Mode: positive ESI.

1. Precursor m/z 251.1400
70.0655 8 C4H8N+
72.0810 36 C4H10N+
84.0809 30 C5H10N+
84.9597 5
86.0965 62 C5H12N+
104.0673 5
107.0495 11 C7H7O+
112.0761 6 C6H10NO+
137.0596 100 C8H9O2+
138.0526 29
138.0629 9
148.1121 8 C10H14N+
158.9281 7
179.0703 27 C10H11O3+ loss of C3H8N2
206.0815 8 C11H12NO3+ loss of C2H7N
232.9268 7
234.1491 20
251.1384 74 C13H19N2O3+ (precursor)
What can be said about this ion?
Ion formula probably C13H19N2O3+. A better scan would help confirm this. Elutes at 52 s.

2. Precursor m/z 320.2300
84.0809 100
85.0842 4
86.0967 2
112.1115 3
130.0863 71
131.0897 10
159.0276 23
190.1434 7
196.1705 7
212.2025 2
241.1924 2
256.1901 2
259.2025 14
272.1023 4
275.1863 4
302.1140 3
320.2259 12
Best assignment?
Fragments with one fitting formula: 130.0863 C6H12NO2+, 84.0809 C5H10N+. Commonly read as 84.0809 (lysine or pipecolate immonium), though other structures fit. Elutes at 73 s.

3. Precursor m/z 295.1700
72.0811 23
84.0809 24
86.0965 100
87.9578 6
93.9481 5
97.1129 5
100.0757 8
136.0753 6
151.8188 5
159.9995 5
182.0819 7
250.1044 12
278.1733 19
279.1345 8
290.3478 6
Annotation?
Fragments with one fitting formula: 100.0757 C5H10NO+, 86.0965 C5H12N+, 84.0809 C5H10N+, 72.0811 C4H10N+. Commonly read as 86.0965 (leucine or isoleucine immonium), 84.0809 (lysine or pipecolate immonium), though other structures fit. Elutes at 75 s.

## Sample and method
Organism or sample type: Mus musculus
Mass spectrometer: Q Exactive
Sample metadata: method: C18 reverse phase, positive mode, Q Exactive; latitude and longitude as deposited: 42.06 N, 87.67 W; treatment: BBS (control); time: post stress; strain: C57BL/6N; sleep: sleep deprivation; material: stool; extract: methanol-water (1:1)
Data set: ONR Primary - Stool
MassIVE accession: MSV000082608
